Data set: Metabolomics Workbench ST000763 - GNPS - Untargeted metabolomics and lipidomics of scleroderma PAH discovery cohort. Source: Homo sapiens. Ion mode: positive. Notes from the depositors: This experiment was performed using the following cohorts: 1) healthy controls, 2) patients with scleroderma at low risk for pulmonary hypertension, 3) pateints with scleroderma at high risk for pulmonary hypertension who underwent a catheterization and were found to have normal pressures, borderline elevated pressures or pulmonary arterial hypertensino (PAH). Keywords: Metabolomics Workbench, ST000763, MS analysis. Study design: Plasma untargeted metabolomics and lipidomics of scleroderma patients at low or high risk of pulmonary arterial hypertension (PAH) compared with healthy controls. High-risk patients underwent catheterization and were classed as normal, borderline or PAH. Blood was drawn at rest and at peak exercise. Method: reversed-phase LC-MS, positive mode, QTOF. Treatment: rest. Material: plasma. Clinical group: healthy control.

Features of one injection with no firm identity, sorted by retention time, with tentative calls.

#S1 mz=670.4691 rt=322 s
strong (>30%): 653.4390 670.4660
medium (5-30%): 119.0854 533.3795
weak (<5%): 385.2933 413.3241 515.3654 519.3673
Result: Likely formula C40H60O7 ([M+NH4]+, ion C40H64NO7+).
Possible structures for C40H60O7 [M+NH4]+ (probability): CCCCCCCCCCCCCCCCCC(=O)OCC(O)C1OC(c2ccc(C)cc2)OC2COC(c3ccc(C)cc3)OC21 0.30; CCCCCCCCCCCCCCCCCC(=O)OCC(O)C1OC(c2ccc(C)c(C)c2)OC2COC(c3ccccc3)OC21 (in silico) 0.03; CCCCCCCCCCCCCCCC(=O)OCC(O)C1OC(c2ccc(CC)cc2)OC2COC(c3ccc(CC)cc3)OC21 (in silico) 0.03; something else 0.64
Assigned peaks: 670.4660 = C40H64NO7+ (precursor); 653.4390 = C40H61O7+ loss of NH3; 519.3673 = C31H51O6+; 413.3241 = C24H45O5+; 119.0854 = C9H11+

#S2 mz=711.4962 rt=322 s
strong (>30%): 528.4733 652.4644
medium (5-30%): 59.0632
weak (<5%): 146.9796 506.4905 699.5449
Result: Ion formula probably C42H67N2O7+. This ion alone may not settle the call.

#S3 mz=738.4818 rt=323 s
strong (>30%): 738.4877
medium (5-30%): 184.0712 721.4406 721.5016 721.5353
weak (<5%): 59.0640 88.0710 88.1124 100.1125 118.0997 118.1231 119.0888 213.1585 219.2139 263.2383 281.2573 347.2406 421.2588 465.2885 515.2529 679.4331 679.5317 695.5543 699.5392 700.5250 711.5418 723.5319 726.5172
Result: Fragments with one fitting formula: 118.1231 C6H16NO+, 100.1125 C6H14N+, 88.1124 C5H14N+.

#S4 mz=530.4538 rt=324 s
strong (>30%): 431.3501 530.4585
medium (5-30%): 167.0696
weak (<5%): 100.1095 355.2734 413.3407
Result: Candidate ion formulas, none certain: C34H60NO3+, score 0.29.

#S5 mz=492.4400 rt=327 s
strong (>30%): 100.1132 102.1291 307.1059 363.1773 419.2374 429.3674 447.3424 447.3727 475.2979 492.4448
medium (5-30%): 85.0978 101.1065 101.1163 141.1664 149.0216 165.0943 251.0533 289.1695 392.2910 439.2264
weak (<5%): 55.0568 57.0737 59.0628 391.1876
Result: Ion formula probably C31H58NO3+. A better scan would help confirm this.

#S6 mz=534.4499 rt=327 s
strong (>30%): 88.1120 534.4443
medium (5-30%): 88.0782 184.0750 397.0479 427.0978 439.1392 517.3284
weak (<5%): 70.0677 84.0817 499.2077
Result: Fragments with one fitting formula: 88.1120 C5H14N+, 84.0817 C5H10N+.

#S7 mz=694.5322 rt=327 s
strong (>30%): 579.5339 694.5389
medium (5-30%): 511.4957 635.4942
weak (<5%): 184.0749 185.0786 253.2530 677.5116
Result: Composition C37H77NO8P+; not identified further.

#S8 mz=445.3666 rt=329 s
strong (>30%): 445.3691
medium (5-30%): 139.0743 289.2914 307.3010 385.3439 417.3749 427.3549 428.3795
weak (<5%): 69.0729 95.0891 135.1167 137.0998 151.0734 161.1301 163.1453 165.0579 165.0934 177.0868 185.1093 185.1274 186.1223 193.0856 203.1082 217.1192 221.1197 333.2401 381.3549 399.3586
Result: Ion formula probably C29H49O3+. A better scan would help confirm this.

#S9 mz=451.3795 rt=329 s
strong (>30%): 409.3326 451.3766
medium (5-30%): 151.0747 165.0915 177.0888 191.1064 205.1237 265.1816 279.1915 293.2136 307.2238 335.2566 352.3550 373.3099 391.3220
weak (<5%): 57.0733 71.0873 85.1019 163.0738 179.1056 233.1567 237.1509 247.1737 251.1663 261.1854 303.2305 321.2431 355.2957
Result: Losses from the precursor: C3H6 to 409.3326. Fragments with one fitting formula: 85.1019 C6H13+.

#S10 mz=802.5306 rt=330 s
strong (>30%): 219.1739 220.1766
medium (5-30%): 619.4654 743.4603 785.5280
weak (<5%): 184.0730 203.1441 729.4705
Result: Likely formula C44H78NO8P ([M+Na]+, ion C44H78NNaO8P+).
Assigned peaks: 785.5280 = C44H77NNaO7P+•; 743.4603 = C41H69NaO8P+ loss of C3H9N; 219.1739 = C15H23O+

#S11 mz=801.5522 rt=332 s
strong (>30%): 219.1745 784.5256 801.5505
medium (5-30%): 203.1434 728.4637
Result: Tentatively Irganox 3114, CC(C)(C)c1cc(Cn2c(=O)n(Cc3cc(C(C)(C)C)c(O)c(C(C)(C)C)c3)c(=O)n(Cc3cc(C(C)(C)C)c(O)c(C(C)(C)C)c3)c2=O)cc(C(C)(C)C)c1O (C48H69N3O6, [M+NH4]+). Class: Benzene and substituted derivatives.
Possible structures for C48H69N3O6 [M+NH4]+ (probability): Irganox 3114, CC(C)(C)c1cc(Cn2c(=O)n(Cc3cc(C(C)(C)C)c(O)c(C(C)(C)C)c3)c(=O)n(Cc3cc(C(C)(C)C)c(O)c(C(C)(C)C)c3)c2=O)cc(C(C)(C)C)c1O 0.66; something else 0.34
Assigned peaks: 801.5505 = C48H73N4O6+ (precursor); 784.5256 = C48H70N3O6+ loss of NH3; 728.4637 = C44H62N3O6+ loss of C4H11N; 219.1745 = C15H23O+; 203.1434 = C14H19O+

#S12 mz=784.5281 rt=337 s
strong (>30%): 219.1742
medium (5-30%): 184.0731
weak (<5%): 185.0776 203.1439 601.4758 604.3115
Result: Tentatively Irganox 3114, CC(C)(C)c1cc(Cn2c(=O)n(Cc3cc(C(C)(C)C)c(O)c(C(C)(C)C)c3)c(=O)n(Cc3cc(C(C)(C)C)c(O)c(C(C)(C)C)c3)c2=O)cc(C(C)(C)C)c1O (C48H69N3O6, [M+H]+). Class: Benzene and substituted derivatives.
Possible structures for C48H69N3O6 [M+H]+ (probability): Irganox 3114, CC(C)(C)c1cc(Cn2c(=O)n(Cc3cc(C(C)(C)C)c(O)c(C(C)(C)C)c3)c(=O)n(Cc3cc(C(C)(C)C)c(O)c(C(C)(C)C)c3)c2=O)cc(C(C)(C)C)c1O 0.60; CC(C)(C)c1cc(Cn2c(=O)n(Cc3cc(C(C)(C)C)c(O)c(C(C)(C)C)c3)c(=O)n(Cc3ccc(C(C)(C)C)c(O)c3C(C)(C)C)c2=O)cc(C(C)(C)C)c1O 0.03; something else 0.37
Assigned peaks: 219.1742 = C15H23O+; 184.0731 = C9H12O4+•

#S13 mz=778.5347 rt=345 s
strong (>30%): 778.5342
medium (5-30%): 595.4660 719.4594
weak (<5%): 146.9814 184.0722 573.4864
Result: Ion formula probably C42H78NNaO8P+.
Assigned peaks: 778.5342 = C42H78NNaO8P+ (precursor); 719.4594 = C39H69NaO8P+ loss of C3H9N; 146.9814 = C2H5NaO4P+

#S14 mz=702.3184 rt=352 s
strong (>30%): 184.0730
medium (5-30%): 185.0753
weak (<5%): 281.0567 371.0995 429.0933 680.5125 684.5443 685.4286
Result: Candidate ion formulas, none certain: C39H45FN3O8+, score 0.84. Top candidate: [M+H]+ of C39H44FN3O8.

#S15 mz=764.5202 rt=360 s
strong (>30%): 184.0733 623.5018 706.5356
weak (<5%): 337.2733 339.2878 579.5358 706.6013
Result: Composition C43H75NO8P+; not identified further.

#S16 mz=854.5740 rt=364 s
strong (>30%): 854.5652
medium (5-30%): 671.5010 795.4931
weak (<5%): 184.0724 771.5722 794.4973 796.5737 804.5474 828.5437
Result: Likely formula C48H82NO8P ([M+Na]+, ion C48H82NNaO8P+). Class: Glycerophospholipids.
Assigned peaks: 854.5652 = C48H82NNaO8P+ (precursor); 804.5474 = C44H80NNaO8P+ loss of C4H2; 795.4931 = C45H73NaO8P+ loss of C3H9N

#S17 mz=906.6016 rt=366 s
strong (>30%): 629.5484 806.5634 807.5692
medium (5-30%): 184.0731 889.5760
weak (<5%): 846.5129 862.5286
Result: Composition C47H89NO13P+; not identified further.

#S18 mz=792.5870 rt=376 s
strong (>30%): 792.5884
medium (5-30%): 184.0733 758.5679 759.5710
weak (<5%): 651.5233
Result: Tentatively the lipid PC O-38:6 (C46H82NO7P, [M+H]+).

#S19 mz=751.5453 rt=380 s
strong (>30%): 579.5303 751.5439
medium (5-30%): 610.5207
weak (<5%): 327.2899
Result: Ion formula probably C40H80O10P+.
